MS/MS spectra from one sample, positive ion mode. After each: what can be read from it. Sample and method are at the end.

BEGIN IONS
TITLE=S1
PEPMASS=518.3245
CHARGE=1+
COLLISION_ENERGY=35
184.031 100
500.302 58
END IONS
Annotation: Tentatively the lipid LPC 18:3 (C26H48NO7P, [M+H]+). This scan alone may not settle the call. Observed at 35.9 min.

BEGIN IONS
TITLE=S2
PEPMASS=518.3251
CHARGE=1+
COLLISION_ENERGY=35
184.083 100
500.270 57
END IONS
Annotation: Best ion formula, uncertain: C26H49NO7P+. This scan alone may not settle the call. Observed at 35.9 min.

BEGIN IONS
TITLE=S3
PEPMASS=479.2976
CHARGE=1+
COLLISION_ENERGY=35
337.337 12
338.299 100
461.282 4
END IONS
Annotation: Tentatively the lipid LPE 18:2 (C23H44NO7P, [M+H]+). What was isolated is the M+1 isotope of that ion. Observed at 37.1 min.

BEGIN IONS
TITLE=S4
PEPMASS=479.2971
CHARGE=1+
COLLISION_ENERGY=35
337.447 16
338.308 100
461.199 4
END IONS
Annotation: Tentatively the lipid LPE 18:2 (C23H44NO7P, [M+H]+). What was isolated is the M+1 isotope of that ion. Observed at 37.1 min.

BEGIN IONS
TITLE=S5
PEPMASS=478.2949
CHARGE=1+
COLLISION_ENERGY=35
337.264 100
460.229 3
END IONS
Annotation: Best ion formula, uncertain: C23H45NO7P+. This scan alone may not settle the call. Observed at 37.0 min.

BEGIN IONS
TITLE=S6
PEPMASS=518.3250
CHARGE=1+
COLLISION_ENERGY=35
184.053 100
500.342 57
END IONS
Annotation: The ion is C26H49NO7P+. This scan alone may not settle the call. Observed at 36.0 min.

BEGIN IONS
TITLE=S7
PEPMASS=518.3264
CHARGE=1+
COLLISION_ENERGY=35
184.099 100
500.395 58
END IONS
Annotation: Tentatively the lipid LPC 18:3 (C26H48NO7P, [M+H]+). This scan alone may not settle the call. Observed at 36.0 min.

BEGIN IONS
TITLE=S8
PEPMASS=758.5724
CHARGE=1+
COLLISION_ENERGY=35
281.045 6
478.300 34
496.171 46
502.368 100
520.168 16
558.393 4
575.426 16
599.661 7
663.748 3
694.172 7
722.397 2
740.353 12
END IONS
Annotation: Best ion formula, uncertain: C42H81NO8P+. This scan alone may not settle the call. Observed at 36.4 min.

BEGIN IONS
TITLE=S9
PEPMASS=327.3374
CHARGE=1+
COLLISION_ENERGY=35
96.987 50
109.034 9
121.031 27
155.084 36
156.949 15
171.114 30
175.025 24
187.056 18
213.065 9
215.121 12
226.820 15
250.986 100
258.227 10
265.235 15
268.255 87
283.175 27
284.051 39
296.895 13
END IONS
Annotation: Best ion formula, uncertain: C20H43N2O+. This scan alone may not settle the call. Much of the strong signal is not assigned to this ion. Observed at 34.0 min.

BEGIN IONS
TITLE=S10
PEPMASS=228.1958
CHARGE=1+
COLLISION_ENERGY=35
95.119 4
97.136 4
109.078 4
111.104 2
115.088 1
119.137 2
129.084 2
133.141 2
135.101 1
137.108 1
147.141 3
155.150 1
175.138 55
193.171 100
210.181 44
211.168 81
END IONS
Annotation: The ion is C13H26NO2+. This scan alone may not settle the call. Much of the strong signal is not assigned to this ion. Observed at 33.0 min.

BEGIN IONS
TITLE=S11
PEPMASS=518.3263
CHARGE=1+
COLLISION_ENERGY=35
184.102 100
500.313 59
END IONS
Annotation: Best ion formula, uncertain: C26H49NO7P+. Likely class: Glycerophospholipids. This scan alone may not settle the call. Observed at 36.0 min.

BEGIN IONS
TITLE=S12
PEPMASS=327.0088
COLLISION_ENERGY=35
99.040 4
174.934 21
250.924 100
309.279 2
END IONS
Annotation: Reads as inorganic or metal-containing ion. This scan alone may not settle the call. Observed at 36.3 min.

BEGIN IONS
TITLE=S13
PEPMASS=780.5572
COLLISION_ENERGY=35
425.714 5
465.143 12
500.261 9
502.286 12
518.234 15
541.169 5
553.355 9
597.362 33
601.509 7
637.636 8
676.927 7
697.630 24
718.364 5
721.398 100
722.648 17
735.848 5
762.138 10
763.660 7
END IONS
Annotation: Best ion formula, uncertain: C42H80NNaO8P+. This ion alone may not settle the call. Much of the strong signal is not assigned to this ion. Observed at 33.2 min.

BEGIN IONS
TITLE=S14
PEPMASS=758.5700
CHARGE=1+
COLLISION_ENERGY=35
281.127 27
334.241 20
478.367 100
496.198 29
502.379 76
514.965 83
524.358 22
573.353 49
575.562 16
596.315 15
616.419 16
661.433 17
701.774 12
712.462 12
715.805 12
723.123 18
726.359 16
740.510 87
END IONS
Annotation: Best ion formula, uncertain: C42H81NO8P+. This scan alone may not settle the call. Observed at 33.1 min.

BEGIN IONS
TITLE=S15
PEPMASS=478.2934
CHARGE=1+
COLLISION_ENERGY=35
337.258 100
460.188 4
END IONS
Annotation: Best ion formula, uncertain: C23H45NO7P+. This scan alone may not settle the call. Observed at 37.1 min.

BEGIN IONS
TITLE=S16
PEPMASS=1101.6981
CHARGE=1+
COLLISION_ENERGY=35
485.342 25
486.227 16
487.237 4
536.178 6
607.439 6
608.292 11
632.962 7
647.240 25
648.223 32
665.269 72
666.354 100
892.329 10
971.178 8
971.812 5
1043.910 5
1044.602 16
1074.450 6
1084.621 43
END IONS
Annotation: Tentatively Aureobasidin A, CCC(C)C1NC(=O)C2CCCN2C(=O)C(Cc2ccccc2)N(C)C(=O)C(Cc2ccccc2)NC(=O)C(C(C)C)N(C)C(=O)C(C(C)CC)OC(=O)C(C(C)(C)O)N(C)C(=O)C(CC(C)C)NC(=O)C(C(C)C)N(C)C1=O or a related isomer (C60H92N8O11, [M+H]+). Observed at 32.9 min.
Chance of each structure for C60H92N8O11 [M+H]+: Aureobasidin A, CCC(C)C1NC(=O)C2CCCN2C(=O)C(Cc2ccccc2)N(C)C(=O)C(Cc2ccccc2)NC(=O)C(C(C)C)N(C)C(=O)C(C(C)CC)OC(=O)C(C(C)(C)O)N(C)C(=O)C(CC(C)C)NC(=O)C(C(C)C)N(C)C1=O: 0.56 | not listed: 0.44

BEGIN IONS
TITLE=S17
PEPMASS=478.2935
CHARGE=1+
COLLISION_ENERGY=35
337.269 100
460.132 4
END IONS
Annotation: Best ion formula, uncertain: C23H45NO7P+. This scan alone may not settle the call. Observed at 37.1 min.

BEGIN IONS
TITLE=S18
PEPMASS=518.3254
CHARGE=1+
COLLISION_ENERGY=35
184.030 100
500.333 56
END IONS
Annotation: Best ion formula, uncertain: C26H49NO7P+. Likely class: Glycerophospholipids. This scan alone may not settle the call. Observed at 35.9 min.

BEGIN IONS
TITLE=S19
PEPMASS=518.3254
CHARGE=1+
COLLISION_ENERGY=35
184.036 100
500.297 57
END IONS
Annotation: Tentatively the lipid LPC 18:3 (C26H48NO7P, [M+H]+). This scan alone may not settle the call. Observed at 36.1 min.

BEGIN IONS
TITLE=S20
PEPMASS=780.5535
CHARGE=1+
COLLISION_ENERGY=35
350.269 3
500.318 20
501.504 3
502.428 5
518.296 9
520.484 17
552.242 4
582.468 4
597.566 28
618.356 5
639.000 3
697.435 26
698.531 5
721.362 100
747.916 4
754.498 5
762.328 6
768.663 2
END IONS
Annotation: Best ion formula, uncertain: C42H80NNaO8P+. This ion alone may not settle the call. Much of the strong signal is not assigned to this ion. Observed at 35.0 min.

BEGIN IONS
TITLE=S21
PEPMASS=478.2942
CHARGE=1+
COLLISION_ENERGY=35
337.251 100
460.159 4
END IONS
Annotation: Best ion formula, uncertain: C23H45NO7P+. This scan alone may not settle the call. Observed at 37.1 min.

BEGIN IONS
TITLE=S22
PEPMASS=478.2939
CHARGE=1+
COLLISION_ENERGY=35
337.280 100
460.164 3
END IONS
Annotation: Best ion formula, uncertain: C23H45NO7P+. This scan alone may not settle the call. Observed at 37.0 min.

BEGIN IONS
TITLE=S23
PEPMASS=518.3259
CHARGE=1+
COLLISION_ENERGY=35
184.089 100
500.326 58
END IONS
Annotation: Best ion formula, uncertain: C26H49NO7P+. Likely class: Glycerophospholipids. This scan alone may not settle the call. Observed at 36.0 min.

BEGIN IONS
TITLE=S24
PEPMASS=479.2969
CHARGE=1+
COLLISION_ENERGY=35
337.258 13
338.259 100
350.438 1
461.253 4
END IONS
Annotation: Tentatively the lipid LPE 18:2 (C23H44NO7P, [M+H]+). What was isolated is the M+1 isotope of that ion. Observed at 37.1 min.

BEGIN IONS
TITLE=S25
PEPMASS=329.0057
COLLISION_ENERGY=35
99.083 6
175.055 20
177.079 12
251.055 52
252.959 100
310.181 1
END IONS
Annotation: Reads as inorganic or metal-containing ion. This scan alone may not settle the call. Observed at 36.2 min.

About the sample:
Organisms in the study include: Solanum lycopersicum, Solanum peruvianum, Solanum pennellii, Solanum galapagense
Acquired on: LTQ-FT (Thermo Fisher Scientific)
Sample metadata: organism: Solanum galapagense; tissue: fruit; cultivar: LA1408
Title: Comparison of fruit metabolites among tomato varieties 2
